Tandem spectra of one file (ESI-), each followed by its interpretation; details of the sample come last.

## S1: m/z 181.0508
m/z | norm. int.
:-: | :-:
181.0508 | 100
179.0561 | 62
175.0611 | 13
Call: Ion formula C9H9O4-; adduct and structure open. A better scan would help confirm this.

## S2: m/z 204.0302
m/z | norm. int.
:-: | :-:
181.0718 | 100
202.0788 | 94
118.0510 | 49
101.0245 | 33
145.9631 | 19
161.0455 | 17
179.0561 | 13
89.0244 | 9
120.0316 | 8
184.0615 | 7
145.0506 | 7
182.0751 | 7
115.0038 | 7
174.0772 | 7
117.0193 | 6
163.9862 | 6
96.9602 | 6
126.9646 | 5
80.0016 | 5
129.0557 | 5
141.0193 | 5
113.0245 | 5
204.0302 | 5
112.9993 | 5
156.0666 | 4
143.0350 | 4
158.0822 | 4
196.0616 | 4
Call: Ion formula C10H6NO4-; adduct and structure open. A better scan would help confirm this. Much of the strong signal is not assigned to this ion.

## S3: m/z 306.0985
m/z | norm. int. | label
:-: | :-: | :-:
244.0981 | 100 | C14H14NO3-
202.0877 | 25 | 
204.0666 | 20 | C11H10NO3-
306.0993 | 13 | C15H16NO6- (precursor)
Call: Likely formula C15H17NO6 ([M-H]-, ion C15H16NO6-). Confidence 0.84.

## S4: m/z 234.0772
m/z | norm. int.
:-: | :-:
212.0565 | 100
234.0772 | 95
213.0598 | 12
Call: Ion formula C12H12NO4-; adduct and structure open. A better scan would help confirm this. Much of the strong signal is not assigned to this ion.

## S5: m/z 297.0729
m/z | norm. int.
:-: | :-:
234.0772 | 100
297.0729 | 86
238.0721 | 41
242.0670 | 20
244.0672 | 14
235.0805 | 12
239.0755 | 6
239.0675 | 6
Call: Candidate ion formulas, none certain: C12H13N2O7- (score 0.89, explains 71%). Top candidate: [M-H]- of C12H14N2O7. If C12H13N2O7-: main product ions: 242.0670 C10H12NO6-, 239.0675 C10H11N2O5-, 238.0721 C11H12NO5-.

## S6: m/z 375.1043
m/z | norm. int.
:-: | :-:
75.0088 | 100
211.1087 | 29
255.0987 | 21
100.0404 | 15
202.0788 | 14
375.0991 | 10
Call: Low-mass fragments fit 100.0404 C4H6NO2-, 75.0088 C2H3O3-.

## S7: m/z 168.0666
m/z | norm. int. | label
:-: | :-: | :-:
124.0404 | 100 | C6H6NO2-
168.0666 | 64 | C8H10NO3- (precursor)
66.0350 | 16 | C4H4N-
Call: Ion formula C8H10NO3-; adduct and structure open. Confidence 1.00.

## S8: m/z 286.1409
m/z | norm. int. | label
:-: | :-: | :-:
129.1034 | 100 | C6H13N2O-
286.1407 | 92 | C12H20N3O5- (precursor)
116.0717 | 84 | C5H10NO2-
127.0513 | 33 | C5H7N2O2-
202.0788 | 26 | 
169.0616 | 17 | C7H9N2O3-
Call: Likely formula C12H21N3O5 ([M-H]-, ion C12H20N3O5-). Class: Carboxylic acids and derivatives. Confidence 0.90.
